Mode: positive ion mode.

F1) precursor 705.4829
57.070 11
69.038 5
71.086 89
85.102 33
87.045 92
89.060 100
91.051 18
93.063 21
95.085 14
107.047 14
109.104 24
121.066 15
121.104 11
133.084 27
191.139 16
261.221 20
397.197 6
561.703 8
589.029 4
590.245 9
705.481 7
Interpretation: Best ion formula, uncertain: C37H69O12+. Another ion of the same compound would help confirm this. (p = 0.62). Eluted at 1640 s.
Fragment ions: 705.481 C37H69O12+ precursor; 261.221 C18H29O+; 133.084 C6H13O3+; 121.066 C8H9O+; 95.085 C7H11+; 89.060 C4H9O2+; 87.045 C4H7O2+; 85.102 C6H13+; 71.086 C5H11+; 57.070 C4H9+

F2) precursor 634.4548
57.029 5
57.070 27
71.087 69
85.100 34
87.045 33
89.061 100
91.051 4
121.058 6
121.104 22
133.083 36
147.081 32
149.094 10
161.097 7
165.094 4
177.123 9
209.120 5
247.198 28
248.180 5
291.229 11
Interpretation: [M+NH4]+ of C33H60O10: Nonoxynol-9, CCCCCCCCCc1ccc(OCCOCCOCCOCCOCCOCCOCCOCCOCCO)cc1, or an isomer much like it. Class: Phenol ethers. A better scan would help confirm this. (p = 0.93). Eluted at 1642 s.
Fragment ions: 291.229 C19H31O2+; 161.097 C11H13O+; 149.094 C10H13O+; 147.081 C10H11O+; 89.061 C4H9O2+; 87.045 C4H7O2+; 85.100 C6H13+; 71.087 C5H11+; 57.070 C4H9+
Candidates for C33H60O10 [M+NH4]+, with the chance of each: Nonoxynol-9, CCCCCCCCCc1ccc(OCCOCCOCCOCCOCCOCCOCCOCCOCCO)cc1 (0.39); something else (0.61)

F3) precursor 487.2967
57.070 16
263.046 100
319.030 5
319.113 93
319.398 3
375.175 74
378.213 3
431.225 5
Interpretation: Likely formula C29H43O4P ([M+H]+, ion C29H44O4P+). Class: Organic phosphoric acids and derivatives. A better scan would help confirm this. (p = 0.88). Eluted at 1606 s.
Fragment ions: 375.175 C21H28O4P+; 57.070 C4H9+
Candidates for C29H43O4P [M+H]+, with the chance of each: CC(C)(C)c1cc2c(c(C(C)(C)C)c1)OP(=O)(O)Oc1c(cc(C(C)(C)C)cc1C(C)(C)C)C2 (0.43); CC(C)(C)c1ccc2c(C(C)(C)C)c1Cc1c(C(C)(C)C)ccc(c1C(C)(C)C)OP(=O)(O)O2 (0.03); COP1(=O)Oc2c(cc(C(C)(C)C)cc2C(C)(C)C)-c2cc(C(C)(C)C)cc(C(C)(C)C)c2O1 (0.03); CC(C)(C)c1cc2c(c(C(C)(C)C)c1)Cc1c(cc(C(C)(C)C)cc1C(C)(C)C)OP(=O)(O)O2 (0.03); something else (0.48)

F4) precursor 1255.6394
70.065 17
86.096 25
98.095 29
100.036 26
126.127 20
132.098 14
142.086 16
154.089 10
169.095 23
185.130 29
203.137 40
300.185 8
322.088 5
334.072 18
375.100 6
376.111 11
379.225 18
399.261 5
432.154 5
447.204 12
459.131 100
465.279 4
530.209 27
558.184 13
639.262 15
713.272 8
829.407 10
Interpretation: [M+H]+ of C62H86N12O16; probably Actinomycin D, Cc1c2oc3c(C)ccc(C(=O)NC4C(=O)NC(C(C)C)C(=O)N5CCCC5C(=O)N(C)CC(=O)N(C)C(C(C)C)C(=O)OC4C)c3nc-2c(C(=O)NC2C(=O)NC(C(C)C)C(=O)N3CCCC3C(=O)N(C)CC(=O)N(C)C(C(C)C)C(=O)OC2C)c(N)c1=O or a near isomer. Class: Peptidomimetics. (p = 0.77). Eluted at 1617 s.
Fragment ions: 185.130 C9H17N2O2+; 142.086 C7H12NO2+; 126.127 C8H16N+; 98.095 C6H12N+; 86.096 C5H12N+; 70.065 C4H8N+
Candidates for C62H86N12O16 [M+H]+, with the chance of each: Actinomycin D, Cc1c2oc3c(C)ccc(C(=O)NC4C(=O)NC(C(C)C)C(=O)N5CCCC5C(=O)N(C)CC(=O)N(C)C(C(C)C)C(=O)OC4C)c3nc-2c(C(=O)NC2C(=O)NC(C(C)C)C(=O)N3CCCC3C(=O)N(C)CC(=O)N(C)C(C(C)C)C(=O)OC2C)c(N)c1=O (0.77); Cc1c2oc3c(C)ccc(C(N)=O)c3nc-2c(C(=O)N(C2C(=O)NC(C(C)C)C(=O)N3CCCC3C(=O)N(C)CC(=O)N(C)C(C(C)C)C(=O)OC2C)C2C(=O)NC(C(C)C)C(=O)N3CCCC3C(=O)N(C)CC(=O)N(C)C(C(C)C)C(=O)OC2C)c(N)c1=O (0.05); Cc1c2oc3c(C)ccc(C(=O)OC(C)C4NC(=O)C(C(C)C)N(C)C(=O)CN(C)C(=O)C5CCCN5C(=O)C(C(C)C)NC4=O)c3nc-2c(C(=O)OC(C)C2NC(=O)C(C(C)C)N(C)C(=O)CN(C)C(=O)C3CCCN3C(=O)C(C(C)C)NC2=O)c(N)c1=O (0.05); Cc1c2oc3c(C)ccc(C(=O)CN4C(=O)NC(C(C)C)C(=O)N5CCCC5C(=O)N(C)CC(=O)N(C)C(C(C)C)C(=O)OC4C)c3nc-2c(C(=O)CN2C(=O)NC(C(C)C)C(=O)N3CCCC3C(=O)N(C)CC(=O)N(C)C(C(C)C)C(=O)OC2C)c(N)c1=O (0.04); Cc1c2nc3c(C)ccc(C(=O)NC4C(=O)NC(C(C)C)C(=O)N5CCCC5C(=O)N(C)CC(=O)N(C)C(C(C)C)C(=O)OC4C)c3oc-2c(C(=O)NC2C(=O)NC(C(C)C)C(=O)N3CCCC3C(=O)N(C)CC(=O)N(C)C(C(C)C)C(=O)OC2C)c(=O)c1N (0.04); something else (0.05)

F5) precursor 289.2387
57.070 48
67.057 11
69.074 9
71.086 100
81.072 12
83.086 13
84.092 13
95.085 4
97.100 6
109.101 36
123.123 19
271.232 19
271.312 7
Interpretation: A weak lead: MG 13:0, C16H32O4, [M+H]+. (p = 0.53). Eluted at 1613 s.
Fragment ions: 109.101 C8H13+; 97.100 C7H13+; 95.085 C7H11+; 83.086 C6H11+; 81.072 C6H9+; 71.086 C5H11+; 57.070 C4H9+

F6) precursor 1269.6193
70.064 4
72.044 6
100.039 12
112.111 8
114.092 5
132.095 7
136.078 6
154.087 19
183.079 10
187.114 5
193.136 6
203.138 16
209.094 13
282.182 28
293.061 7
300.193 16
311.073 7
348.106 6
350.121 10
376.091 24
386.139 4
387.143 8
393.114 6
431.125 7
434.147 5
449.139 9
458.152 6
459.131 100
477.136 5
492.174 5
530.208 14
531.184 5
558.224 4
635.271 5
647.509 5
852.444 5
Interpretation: [M+H]+ of C62H84N12O17; a weak lead is RSP 01, Cc1c2oc3c(C)ccc(C(=O)NC4C(=O)NC(C(C)C)C(=O)N5CCCC5C(=O)N(C)CC(=O)N(C)C(C(C)C)C(=O)OC4C)c3nc-2c(C(=O)NC2C(=O)NC(C(C)C)C(=O)N3C(=O)CCC3C(=O)N(C)CC(=O)N(C)C(C(C)C)C(=O)OC2C)c(N)c1=O or something close to it. Class: Peptidomimetics. (p = 0.51). Eluted at 1609 s.
Fragment ions: 187.114 C13H15O+; 183.079 C13H11O+; 154.087 C8H12NO2+; 114.092 C6H12NO+; 112.111 C7H14N+; 100.039 C4H6NO2+; 72.044 C3H6NO+; 70.064 C4H8N+
Candidates for C62H84N12O17 [M+H]+, with the chance of each: Actinomycin X2, Cc1c2oc3c(C)ccc(C(=O)NC4C(=O)NC(C(C)C)C(=O)N5CCCC5C(=O)N(C)CC(=O)N(C)C(C(C)C)C(=O)OC4C)c3nc-2c(C(=O)NC2C(=O)NC(C(C)C)C(=O)N3CC(=O)CC3C(=O)N(C)CC(=O)N(C)C(C(C)C)C(=O)OC2C)c(N)c1=O (0.41); RSP 01, Cc1c2oc3c(C)ccc(C(=O)NC4C(=O)NC(C(C)C)C(=O)N5CCCC5C(=O)N(C)CC(=O)N(C)C(C(C)C)C(=O)OC4C)c3nc-2c(C(=O)NC2C(=O)NC(C(C)C)C(=O)N3C(=O)CCC3C(=O)N(C)CC(=O)N(C)C(C(C)C)C(=O)OC2C)c(N)c1=O (0.07); something else (0.52)

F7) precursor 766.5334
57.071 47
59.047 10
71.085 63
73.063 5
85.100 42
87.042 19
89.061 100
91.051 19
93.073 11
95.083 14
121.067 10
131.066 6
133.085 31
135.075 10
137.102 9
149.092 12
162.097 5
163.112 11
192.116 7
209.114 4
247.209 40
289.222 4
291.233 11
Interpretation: [M+NH4]+ of C39H72O13; a weak lead is CCCCCCCCCc1ccc(OCCOCCOCCOCCOCCOCCOCCOCCOCCOCCOCCOCCO)cc1 or something close to it. Class: Phenol ethers. (p = 0.53). Eluted at 1636 s.
Fragment ions: 291.233 C19H31O2+; 163.112 C11H15O+; 133.085 C6H13O3+; 89.061 C4H9O2+; 87.042 C4H7O2+; 85.100 C6H13+; 73.063 C4H9O+; 71.085 C5H11+; 59.047 C3H7O+; 57.071 C4H9+
Candidates for C39H72O13 [M+NH4]+, with the chance of each: CCCCCCCCCc1ccc(OCCOCCOCCOCCOCCOCCOCCOCCOCCOCCOCCOCCO)cc1 (0.26); CCCCCCC(C)(C)c1ccc(OCCOCCOCCOCCOCCOCCOCCOCCOCCOCCOCCOCCO)cc1 (0.10); CCC(C)CCC(CC)c1ccc(OCCOCCOCCOCCOCCOCCOCCOCCOCCOCCOCCOCCO)cc1 (0.06); CCCCC(CCCC)c1ccc(OCCOCCOCCOCCOCCOCCOCCOCCOCCOCCOCCOCCO)cc1 (0.03); something else (0.55)

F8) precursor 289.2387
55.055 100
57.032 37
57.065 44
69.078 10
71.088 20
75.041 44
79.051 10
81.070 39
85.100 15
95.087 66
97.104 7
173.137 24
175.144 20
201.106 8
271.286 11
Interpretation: A weak lead: MG 13:0, C16H32O4, [M+H]+. (p = 0.53). Eluted at 1624 s.
Fragment ions: 95.087 C7H11+; 85.100 C6H13+; 81.070 C6H9+; 57.032 C3H5O+; 55.055 C4H7+

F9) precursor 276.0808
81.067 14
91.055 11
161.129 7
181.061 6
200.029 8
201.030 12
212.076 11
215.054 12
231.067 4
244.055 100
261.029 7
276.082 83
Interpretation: [M+H]+ of C13H13N3O2S, probably Collismycin A, COc1cc(-c2ccccn2)nc(C=NO)c1SC. (p = 0.81). Eluted at 1600 s.
Fragment ions: 276.082 C13H14N3O2S+ precursor; 244.055 C12H10N3OS+ (CH4O lost); 91.055 C7H7+
Candidates for C13H13N3O2S [M+H]+, with the chance of each: Collismycin A, COc1cc(-c2ccccn2)nc(C=NO)c1SC (0.81); something else (0.19)

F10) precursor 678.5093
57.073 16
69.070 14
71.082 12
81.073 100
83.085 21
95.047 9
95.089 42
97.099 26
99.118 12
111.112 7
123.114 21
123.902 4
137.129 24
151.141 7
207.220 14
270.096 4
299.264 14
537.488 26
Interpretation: The ion is C36H73NO8P+. Much of the strong signal is not assigned to this ion. Eluted at 1618 s.

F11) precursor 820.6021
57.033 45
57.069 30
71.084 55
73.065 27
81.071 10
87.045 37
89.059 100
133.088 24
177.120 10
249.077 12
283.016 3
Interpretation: Best ion formula, uncertain: C40H86NO15+. (p = 0.69). Eluted at 1637 s.
Fragment ions: 249.077 C13H13O5+; 89.059 C4H9O2+; 87.045 C4H7O2+; 81.071 C6H9+; 73.065 C4H9O+; 71.084 C5H11+; 57.069 C4H9+; 57.033 C3H5O+

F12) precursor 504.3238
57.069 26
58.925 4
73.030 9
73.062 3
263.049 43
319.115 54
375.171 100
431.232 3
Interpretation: [M+NH4]+ of C29H43O4P; best candidate, uncertain: CC(C)(C)c1cc2c(c(C(C)(C)C)c1)OP(=O)(O)Oc1c(cc(C(C)(C)C)cc1C(C)(C)C)C2. A better scan would help confirm this. (p = 0.57). Eluted at 1608 s.
Fragment ions: 375.171 C21H28O4P+; 57.069 C4H9+
Candidates for C29H43O4P [M+NH4]+, with the chance of each: CC(C)(C)c1cc2c(c(C(C)(C)C)c1)OP(=O)(O)Oc1c(cc(C(C)(C)C)cc1C(C)(C)C)C2 (0.57); something else (0.43)

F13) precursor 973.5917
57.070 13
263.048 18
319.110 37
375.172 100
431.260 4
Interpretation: Best ion formula, uncertain: C58H87O8P2+. (p = 0.83). Eluted at 1608 s.
Fragment ions: 57.070 C4H9+
Candidates for C29H43O4P [2M+H]+, with the chance of each: CC(C)(C)c1cc2c(c(C(C)(C)C)c1)OP(=O)(O)Oc1c(cc(C(C)(C)C)cc1C(C)(C)C)C2 (0.30); something else (0.70)

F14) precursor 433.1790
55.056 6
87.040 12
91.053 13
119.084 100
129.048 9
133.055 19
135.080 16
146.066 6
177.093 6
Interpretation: Fragments with one fitting formula: 55.056 C4H7+. Formula candidates: C22H29N2O5S+, score 0.14. Eluted at 1618 s.

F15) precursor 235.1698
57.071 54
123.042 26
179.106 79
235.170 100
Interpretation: [M+H]+ of C15H22O2, probably 3,5-Ditert-butyl-4-hydroxybenzaldehyde, CC(C)(C)c1cc(C=O)cc(C(C)(C)C)c1O. (p = 0.88). Eluted at 1604 s.
Fragment ions: 235.170 C15H23O2+ precursor; 179.106 C11H15O2+ from *c1cc(C=O)cc(C(C)(C)C)c1O; 123.042 C7H7O2+; 57.071 C4H9+ from *C(C)(C)C
Candidates for C15H22O2 [M+H]+, with the chance of each: 3,5-Ditert-butyl-4-hydroxybenzaldehyde, CC(C)(C)c1cc(C=O)cc(C(C)(C)C)c1O (0.88); 3,5-Di-tert-butylsalicylaldehyde, CC(C)(C)c1cc(C=O)c(O)c(C(C)(C)C)c1 (0.06); something else (0.06)

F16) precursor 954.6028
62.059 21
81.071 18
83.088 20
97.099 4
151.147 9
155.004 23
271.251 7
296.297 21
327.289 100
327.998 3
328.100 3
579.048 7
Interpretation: Fragments with one fitting formula: 81.071 C6H9+, 62.059 C2H8NO+. Eluted at 1610 s.

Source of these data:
Species: Nocardia sp.
Acquired on: 6530A Q-TOF LC/MS
Study design: Extracts of environmental Streptomyces and Nocardia actinobacterial isolates from Mexico were profiled by LC-MS/MS for natural products discovery. The design is a survey of isolates without treatment groups.
Preparation in this study: Bacterial extracts at 300 ng/uL, 2 uL injection, reverse phase C18 LC, positive electrospray ionization on an Agilent 6530A Q-TOF.
Sample: strain: CC227C; latitude and longitude as deposited: 26.59 N, 102.03 W
Dataset: Mexican Actinobacterial Isolates
